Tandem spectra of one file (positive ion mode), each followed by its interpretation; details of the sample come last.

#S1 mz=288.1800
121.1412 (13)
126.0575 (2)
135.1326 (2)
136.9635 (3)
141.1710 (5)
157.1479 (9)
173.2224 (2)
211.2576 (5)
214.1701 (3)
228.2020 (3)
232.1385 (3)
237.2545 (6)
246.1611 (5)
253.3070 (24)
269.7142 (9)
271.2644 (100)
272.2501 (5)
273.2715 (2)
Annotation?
Composition C14H26NO5+; not identified further. A better scan would help confirm this. Some main peaks are unassigned, so the spectrum may be mixed. Retention 5.6 min.

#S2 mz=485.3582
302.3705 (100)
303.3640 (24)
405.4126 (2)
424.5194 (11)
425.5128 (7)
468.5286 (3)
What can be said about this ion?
Composition C26H49N2O6+; not identified further. A better scan would help confirm this. Retention 5.6 min.

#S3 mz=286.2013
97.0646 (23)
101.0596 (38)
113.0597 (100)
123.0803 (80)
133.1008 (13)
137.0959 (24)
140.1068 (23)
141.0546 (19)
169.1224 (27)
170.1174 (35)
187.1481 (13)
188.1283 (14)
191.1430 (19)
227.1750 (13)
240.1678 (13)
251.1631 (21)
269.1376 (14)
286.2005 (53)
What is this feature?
Best ion formula, uncertain: C15H28NO4+. A better scan would help confirm this. Estimated probability 0.67. Retention 5.6 min.
Peak assignments: 286.2005: precursor; 251.1631: C15H23O3+ (H2O + NH3 lost); 191.1430: C13H19O+ (C2H9NO3 lost); 188.1283: C9H18NO3+ (C6H10O lost); 187.1481: C14H19+ (CH9NO4 lost); 170.1174: C9H16NO2+; 169.1224: C10H17O2+; 141.0546: C7H9O3+; 140.1068: C8H14NO+; 137.0959: C9H13O+; 133.1008: C10H13+; 123.0803: C8H11O+; 113.0597: C6H9O2+; 101.0596: C5H9O2+; 97.0646: C6H9O+

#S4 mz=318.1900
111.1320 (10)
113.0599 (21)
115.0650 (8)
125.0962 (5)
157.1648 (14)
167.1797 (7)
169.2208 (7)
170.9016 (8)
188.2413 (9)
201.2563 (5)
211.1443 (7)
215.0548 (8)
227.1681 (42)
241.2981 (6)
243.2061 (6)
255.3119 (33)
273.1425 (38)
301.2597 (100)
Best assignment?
Composition C15H28NO6+; not identified further. A better scan would help confirm this. Some main peaks are unassigned, so the spectrum may be mixed. Retention 5.7 min.

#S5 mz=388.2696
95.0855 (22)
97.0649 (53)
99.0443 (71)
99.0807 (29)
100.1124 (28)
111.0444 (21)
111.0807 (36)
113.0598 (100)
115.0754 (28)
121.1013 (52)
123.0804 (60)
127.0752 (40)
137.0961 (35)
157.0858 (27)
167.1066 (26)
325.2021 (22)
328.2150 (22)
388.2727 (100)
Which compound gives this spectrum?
Formula candidates: C20H38NO6+ (96% of fragment height). Assuming C20H38NO6+: main product ions: 325.2021 C18H29O5+, 167.1066 C10H15O2+, 157.0858 C8H13O3+, 137.0961 C9H13O+, 127.0752 C7H11O2+, 123.0804 C8H11O+, 121.1013 C9H13+, 115.0754 C6H11O2+, 113.0598 C6H9O2+, 111.0807 C7H11O+, 111.0444 C6H7O2+, 99.0807 C6H11O+, 99.0443 C5H7O2+, 97.0649 C6H9O+, 95.0855 C7H11+. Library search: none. Retention 5.7 min.

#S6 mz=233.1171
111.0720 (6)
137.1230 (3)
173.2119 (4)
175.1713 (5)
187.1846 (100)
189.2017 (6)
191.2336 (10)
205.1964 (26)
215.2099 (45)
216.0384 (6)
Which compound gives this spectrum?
Composition C14H17O3+; not identified further. A better scan would help confirm this. Some main peaks are unassigned, so the spectrum may be mixed. Retention 5.7 min.

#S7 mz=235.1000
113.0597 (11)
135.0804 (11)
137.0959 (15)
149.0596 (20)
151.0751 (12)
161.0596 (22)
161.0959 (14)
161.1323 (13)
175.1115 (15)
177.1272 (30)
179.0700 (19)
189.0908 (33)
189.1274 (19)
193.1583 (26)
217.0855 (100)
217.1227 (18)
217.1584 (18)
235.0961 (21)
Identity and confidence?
No formula scored well. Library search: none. Retention 5.8 min.

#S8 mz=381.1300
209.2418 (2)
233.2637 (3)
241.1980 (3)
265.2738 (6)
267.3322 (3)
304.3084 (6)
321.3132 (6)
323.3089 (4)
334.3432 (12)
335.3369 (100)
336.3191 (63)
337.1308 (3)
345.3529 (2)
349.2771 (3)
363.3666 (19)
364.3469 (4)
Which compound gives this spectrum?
Best ion formula, uncertain: C20H22NaO6+. This ion alone may not settle the call. Some main peaks are unassigned, so the spectrum may be mixed. Retention 5.9 min.

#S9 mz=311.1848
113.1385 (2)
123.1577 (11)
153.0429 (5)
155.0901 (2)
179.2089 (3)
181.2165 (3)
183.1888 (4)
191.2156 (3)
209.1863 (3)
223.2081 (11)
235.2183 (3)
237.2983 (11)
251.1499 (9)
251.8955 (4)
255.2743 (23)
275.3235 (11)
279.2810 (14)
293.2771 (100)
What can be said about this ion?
Best ion formula, uncertain: C17H27O5+. A better scan would help confirm this. Some main peaks are unassigned, so the spectrum may be mixed. Retention 5.9 min.

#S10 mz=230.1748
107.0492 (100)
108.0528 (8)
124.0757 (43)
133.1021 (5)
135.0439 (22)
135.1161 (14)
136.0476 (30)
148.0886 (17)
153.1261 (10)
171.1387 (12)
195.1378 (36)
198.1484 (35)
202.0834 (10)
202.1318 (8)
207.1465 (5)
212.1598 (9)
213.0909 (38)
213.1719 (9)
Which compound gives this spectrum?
Best ion formula, uncertain: C12H24NO3+. A better scan would help confirm this. Estimated probability 0.69. Retention 5.9 min.
Ranked candidates for C12H23NO3 [M+H]+: Icaridin, CCC(C)OC(=O)N1CCCCC1CCO 0.23; something else 0.77
Peak assignments: 198.1484: C11H20NO2+ (CH4O lost); 195.1378: C12H19O2+ (H2O + NH3 lost); 171.1387: C10H19O2+ (C2H5NO lost); 148.0886: C10H12O+•; 135.1161: C10H15+ (C2H9NO3 lost); 133.1021: C10H13+ (C2H11NO3 lost); 124.0757: C7H10NO+; 107.0492: C7H7O+

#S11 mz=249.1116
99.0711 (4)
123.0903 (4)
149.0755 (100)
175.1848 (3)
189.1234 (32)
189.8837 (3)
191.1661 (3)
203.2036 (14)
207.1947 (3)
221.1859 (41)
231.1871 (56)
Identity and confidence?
Composition C14H17O4+; not identified further. A better scan would help confirm this. Some main peaks are unassigned, so the spectrum may be mixed. Retention 6.0 min.

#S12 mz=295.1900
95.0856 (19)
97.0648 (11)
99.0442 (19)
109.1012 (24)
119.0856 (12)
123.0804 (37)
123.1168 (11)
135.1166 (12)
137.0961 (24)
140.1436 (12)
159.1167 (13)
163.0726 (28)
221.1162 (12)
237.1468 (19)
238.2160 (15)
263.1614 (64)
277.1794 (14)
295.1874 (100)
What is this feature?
Losses from the precursor: H2O to 277.1794. Small ions: 159.1167 C12H15+, 140.1436 C9H18N+, 135.1166 C10H15+, 123.1168 C9H15+, 119.0856 C9H11+, 109.1012 C8H13+, 95.0856 C7H11+. No formula scored well. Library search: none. Retention 6.0 min.

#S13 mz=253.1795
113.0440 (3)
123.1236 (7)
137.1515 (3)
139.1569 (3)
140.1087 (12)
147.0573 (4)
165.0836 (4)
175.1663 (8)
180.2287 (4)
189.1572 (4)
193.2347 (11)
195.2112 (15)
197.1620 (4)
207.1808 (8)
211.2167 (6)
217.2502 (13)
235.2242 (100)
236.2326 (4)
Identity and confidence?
Composition C15H25O3+; not identified further. A better scan would help confirm this. Some main peaks are unassigned, so the spectrum may be mixed. Retention 6.0 min.

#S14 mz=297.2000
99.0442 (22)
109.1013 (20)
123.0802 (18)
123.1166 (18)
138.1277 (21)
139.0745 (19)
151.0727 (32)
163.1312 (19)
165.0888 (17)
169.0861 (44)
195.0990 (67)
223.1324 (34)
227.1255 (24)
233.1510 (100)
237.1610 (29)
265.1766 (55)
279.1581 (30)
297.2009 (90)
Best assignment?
Small ions: 138.1277 C9H16N+, 123.1166 C9H15+, 109.1013 C8H13+. No formula scored well. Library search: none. Retention 6.0 min.

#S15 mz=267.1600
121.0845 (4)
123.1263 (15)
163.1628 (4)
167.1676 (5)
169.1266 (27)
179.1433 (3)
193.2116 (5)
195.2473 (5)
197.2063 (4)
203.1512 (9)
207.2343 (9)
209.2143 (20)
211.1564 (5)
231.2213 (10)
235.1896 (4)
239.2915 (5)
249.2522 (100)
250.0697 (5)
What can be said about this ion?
Composition C15H23O4+; not identified further. A better scan would help confirm this. Some main peaks are unassigned, so the spectrum may be mixed. Retention 6.1 min.

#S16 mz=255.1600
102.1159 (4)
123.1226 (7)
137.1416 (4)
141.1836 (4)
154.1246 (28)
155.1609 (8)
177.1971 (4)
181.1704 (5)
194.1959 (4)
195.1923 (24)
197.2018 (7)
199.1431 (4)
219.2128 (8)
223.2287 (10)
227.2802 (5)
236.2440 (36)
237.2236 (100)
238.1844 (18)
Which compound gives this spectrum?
Best ion formula, uncertain: C14H23O4+. The call may need more than this one scan. Some main peaks are unassigned, so the spectrum may be mixed. Retention 6.1 min.

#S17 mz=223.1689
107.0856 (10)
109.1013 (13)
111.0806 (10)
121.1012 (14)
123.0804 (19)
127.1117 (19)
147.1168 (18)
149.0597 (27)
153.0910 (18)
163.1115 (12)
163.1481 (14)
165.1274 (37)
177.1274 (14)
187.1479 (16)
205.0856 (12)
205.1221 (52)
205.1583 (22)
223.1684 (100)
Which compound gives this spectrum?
Likely formula C14H22O2 ([M+H]+, ion C14H23O2+). Estimated probability 0.96. Retention 6.1 min.
Peak assignments: 223.1684: precursor; 205.1583: C14H21O+ (H2O lost); 187.1479: C14H19+ (2 H2O lost); 177.1274: C12H17O+ (C2H6O lost); 165.1274: C11H17O+ (C3H6O lost); 163.1481: C12H19+ (C2H4O2 lost); 163.1115: C11H15O+ (C3H8O lost); 153.0910: C9H13O2+ (C5H10 lost); 147.1168: C11H15+ (C3H8O2 lost); 127.1117: C8H15O+ (C6H8O lost); 123.0804: C8H11O+; 121.1012: C9H13+; 111.0806: C7H11O+; 109.1013: C8H13+; 107.0856: C8H11+

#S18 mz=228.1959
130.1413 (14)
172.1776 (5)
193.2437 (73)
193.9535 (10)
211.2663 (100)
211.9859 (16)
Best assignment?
Best ion formula, uncertain: C13H26NO2+. Some main peaks are unassigned, so the spectrum may be mixed. Retention 6.2 min.

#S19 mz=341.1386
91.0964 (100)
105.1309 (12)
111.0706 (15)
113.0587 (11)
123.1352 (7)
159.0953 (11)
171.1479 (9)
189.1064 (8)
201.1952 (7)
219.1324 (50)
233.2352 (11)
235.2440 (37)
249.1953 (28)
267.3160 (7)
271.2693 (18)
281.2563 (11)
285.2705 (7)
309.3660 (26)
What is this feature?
Best ion formula, uncertain: C20H21O5+. A better scan would help confirm this. Some main peaks are unassigned, so the spectrum may be mixed. Retention 6.3 min.

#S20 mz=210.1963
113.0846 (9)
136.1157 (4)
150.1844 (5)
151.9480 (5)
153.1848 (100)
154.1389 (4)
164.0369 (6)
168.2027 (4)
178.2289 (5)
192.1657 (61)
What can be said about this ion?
Best ion formula, uncertain: C12H24N3+. A better scan would help confirm this. Some main peaks are unassigned, so the spectrum may be mixed. Retention 6.4 min.

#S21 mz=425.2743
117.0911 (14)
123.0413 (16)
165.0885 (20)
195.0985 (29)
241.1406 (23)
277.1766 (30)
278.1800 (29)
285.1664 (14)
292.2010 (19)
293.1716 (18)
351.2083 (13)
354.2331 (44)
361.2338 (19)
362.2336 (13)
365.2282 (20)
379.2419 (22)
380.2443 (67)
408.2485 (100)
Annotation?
Losses from the precursor: NH3 to 408.2485. No formula scored well. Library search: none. Retention 6.5 min.

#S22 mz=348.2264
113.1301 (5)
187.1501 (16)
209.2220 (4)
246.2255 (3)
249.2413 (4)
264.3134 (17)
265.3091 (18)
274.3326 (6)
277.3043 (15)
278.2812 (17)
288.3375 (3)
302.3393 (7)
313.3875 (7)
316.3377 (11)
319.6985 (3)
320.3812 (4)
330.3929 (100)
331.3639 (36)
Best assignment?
Best ion formula, uncertain: C19H30N3O3+. A better scan would help confirm this. Retention 6.5 min.

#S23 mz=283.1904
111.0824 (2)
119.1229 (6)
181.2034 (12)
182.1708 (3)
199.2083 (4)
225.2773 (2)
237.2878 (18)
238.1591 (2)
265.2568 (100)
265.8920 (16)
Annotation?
Best ion formula, uncertain: C16H27O4+. A better scan would help confirm this. Some main peaks are unassigned, so the spectrum may be mixed. Retention 6.5 min.

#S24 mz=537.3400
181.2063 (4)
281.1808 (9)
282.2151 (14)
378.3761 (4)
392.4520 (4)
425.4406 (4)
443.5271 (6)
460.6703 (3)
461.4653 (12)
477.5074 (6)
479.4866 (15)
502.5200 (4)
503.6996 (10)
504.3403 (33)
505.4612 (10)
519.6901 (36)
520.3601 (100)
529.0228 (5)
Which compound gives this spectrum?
Likely siloxane background ion. A better scan would help confirm this. Estimated probability 0.93. Retention 6.6 min.

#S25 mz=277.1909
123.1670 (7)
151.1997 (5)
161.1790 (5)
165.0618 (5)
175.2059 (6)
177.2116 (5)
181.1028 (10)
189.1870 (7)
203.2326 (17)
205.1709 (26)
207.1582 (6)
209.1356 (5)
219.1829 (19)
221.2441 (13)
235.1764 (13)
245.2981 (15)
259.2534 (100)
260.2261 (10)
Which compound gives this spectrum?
Best ion formula, uncertain: C16H25N2O2+. A better scan would help confirm this. Some main peaks are unassigned, so the spectrum may be mixed. Retention 6.6 min.

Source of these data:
Species: Homo sapiens
Mass spectrometer: LTQ Orbitrap Velos
Study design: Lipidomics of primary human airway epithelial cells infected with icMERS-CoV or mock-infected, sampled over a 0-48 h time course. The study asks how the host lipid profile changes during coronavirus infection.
Treatment: mock infection
Method: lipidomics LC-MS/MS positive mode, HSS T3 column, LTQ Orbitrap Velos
Time: 0 h
Material: primary human airway epithelial cells
Project: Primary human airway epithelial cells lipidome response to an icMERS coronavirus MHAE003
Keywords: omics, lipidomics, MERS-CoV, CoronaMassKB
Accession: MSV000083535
